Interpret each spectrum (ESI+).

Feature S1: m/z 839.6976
184.0848   999 C8H12N2O3+•, 779.7236   440, 821.8138   278, 780.7279   231, 778.7634   50, 809.8519   38, 655.7985   18, 810.8306   14, 656.7225   11, 715.7592   10
What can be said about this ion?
Likely formula C49H95N2O6P ([M+H]+, ion C49H96N2O6P+). Class: Sphingolipids. A better scan would help confirm this. Retention 1401 s.

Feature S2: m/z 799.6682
184.0845   999 C8H12N2O3+•, 739.6733   287, 781.7463   186, 740.6862   101, 658.6282   24, 738.6866   23, 392.4004   14, 657.6835   10
What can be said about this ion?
Probably SM 41:2;O2, C46H91N2O6P, as [M+H]+. A better scan would help confirm this. Retention 1385 s.

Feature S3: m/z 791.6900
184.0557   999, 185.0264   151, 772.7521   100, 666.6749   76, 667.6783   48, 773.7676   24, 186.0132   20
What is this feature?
Ion formula probably C45H94N2O6P+. The selected precursor is its M+2 isotope peak. Retention 1416 s.

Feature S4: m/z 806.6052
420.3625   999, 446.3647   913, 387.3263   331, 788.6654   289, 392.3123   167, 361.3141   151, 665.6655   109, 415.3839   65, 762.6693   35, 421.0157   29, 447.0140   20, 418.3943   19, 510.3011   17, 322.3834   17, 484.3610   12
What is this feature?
Composition C47H85NO7P+; not identified further. A better scan would help confirm this. Retention 1386 s.

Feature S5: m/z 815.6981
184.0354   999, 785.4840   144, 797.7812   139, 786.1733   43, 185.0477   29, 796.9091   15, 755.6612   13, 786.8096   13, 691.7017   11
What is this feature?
Ion formula probably C47H96N2O6P+. Retention 1426 s.

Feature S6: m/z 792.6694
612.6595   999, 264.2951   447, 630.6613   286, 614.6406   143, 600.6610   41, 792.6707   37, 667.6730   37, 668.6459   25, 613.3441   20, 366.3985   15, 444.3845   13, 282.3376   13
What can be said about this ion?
Composition C48H90NO7+; not identified further. A better scan would help confirm this. Retention 1408 s.

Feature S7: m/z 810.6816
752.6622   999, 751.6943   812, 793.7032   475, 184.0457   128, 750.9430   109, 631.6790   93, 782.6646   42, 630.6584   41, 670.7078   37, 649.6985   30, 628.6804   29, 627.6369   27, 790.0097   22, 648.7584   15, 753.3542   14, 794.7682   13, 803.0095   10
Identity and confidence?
Composition C48H92NO8+; not identified further. A better scan would help confirm this. Much of the strong signal is not assigned to this ion. Retention 1412 s.

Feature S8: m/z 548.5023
107.0490   999 C7H7O+, 149.0595   676 C9H9O2+, 163.1113   152 C11H15O+, 264.2699   111, 530.5322   107, 426.3162   83, 164.9507   61, 167.0699   59 C9H11O3+, 285.2485   57, 507.3171   48, 486.0281   46, 396.7287   46
Best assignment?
Likely Irganox 1076, CCCCCCCCCCCCCCCCCCOC(=O)CCc1cc(C(C)(C)C)c(O)c(C(C)(C)C)c1 or a close isomer (C35H62O3, [M+NH4]+). Class: Fatty Acyls. Retention 1406 s.
Structure candidates for C35H62O3 [M+NH4]+, most likely first: Irganox 1076, CCCCCCCCCCCCCCCCCCOC(=O)CCc1cc(C(C)(C)C)c(O)c(C(C)(C)C)c1, p=0.39; docosyl 3-(3-tert-butyl-4-hydroxyphenyl)propanoate, CCCCCCCCCCCCCCCCCCCCCCOC(=O)CCc1ccc(O)c(C(C)(C)C)c1, p=0.13; hexacosyl 3-(4-hydroxyphenyl)propanoate, CCCCCCCCCCCCCCCCCCCCCCCCCCOC(=O)CCc1ccc(O)cc1, p=0.07; CCCCCCCCCCCCCCC(CCC)OC(=O)CCc1cc(C(C)(C)C)c(O)c(C(C)(C)C)c1, p=0.04; CCCCCCCCCCCC(CCCCCC)OC(=O)CCc1cc(C(C)(C)C)c(O)c(C(C)(C)C)c1, p=0.04; something else, p=0.33

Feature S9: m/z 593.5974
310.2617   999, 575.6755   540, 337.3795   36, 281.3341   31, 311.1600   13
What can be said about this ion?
Ion formula probably C38H77N2O2+. Retention 1436 s.

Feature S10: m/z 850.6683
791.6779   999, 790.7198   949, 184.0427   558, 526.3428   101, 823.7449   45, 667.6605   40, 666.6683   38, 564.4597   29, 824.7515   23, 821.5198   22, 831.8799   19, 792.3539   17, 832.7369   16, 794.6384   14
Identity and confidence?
Ion formula probably C50H93NO7P+. Retention 1431 s.

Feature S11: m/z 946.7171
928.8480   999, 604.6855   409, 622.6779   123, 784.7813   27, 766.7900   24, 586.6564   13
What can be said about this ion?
Ion formula probably C52H100NO13+. A better scan would help confirm this. Much of the strong signal is not assigned to this ion. Retention 1385 s.

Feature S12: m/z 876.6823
184.0645   999, 526.3409   225 C29H51O6P+•, 590.5935   71, 816.7314   59, 817.7844   34, 825.7018   19, 796.7975   16, 845.1505   16, 601.4570   16, 858.8221   13, 823.7604   12, 577.6997   12, 846.3051   12, 859.7749   11, 849.9621   11
What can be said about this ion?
Ion formula probably C52H95NO7P+. A better scan would help confirm this. Retention 1425 s.

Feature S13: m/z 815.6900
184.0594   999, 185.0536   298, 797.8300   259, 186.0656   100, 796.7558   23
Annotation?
Ion formula probably C47H94N2O6P+. The selected precursor is its M+2 isotope peak. Retention 1405 s.

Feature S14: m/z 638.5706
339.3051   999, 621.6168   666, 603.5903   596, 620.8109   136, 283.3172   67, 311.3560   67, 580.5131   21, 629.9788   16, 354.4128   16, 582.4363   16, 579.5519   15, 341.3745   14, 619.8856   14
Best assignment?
Ion formula probably C39H76NO5+. Retention 1404 s.

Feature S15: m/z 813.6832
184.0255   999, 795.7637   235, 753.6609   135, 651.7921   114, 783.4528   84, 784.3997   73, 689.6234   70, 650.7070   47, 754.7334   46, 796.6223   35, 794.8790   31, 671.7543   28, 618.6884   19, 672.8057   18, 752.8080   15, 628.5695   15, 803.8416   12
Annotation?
Ion formula probably C47H94N2O6P+. A better scan would help confirm this. Retention 1433 s.

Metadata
Source: Homo sapiens
MS platform: LTQ Velos ETD
Study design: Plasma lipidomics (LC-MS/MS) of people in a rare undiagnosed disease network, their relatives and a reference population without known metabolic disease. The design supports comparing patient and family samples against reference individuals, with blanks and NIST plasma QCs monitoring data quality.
Method: LC-MS/MS lipidomics positive mode
Clinical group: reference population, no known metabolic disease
Material: blood plasma
Project: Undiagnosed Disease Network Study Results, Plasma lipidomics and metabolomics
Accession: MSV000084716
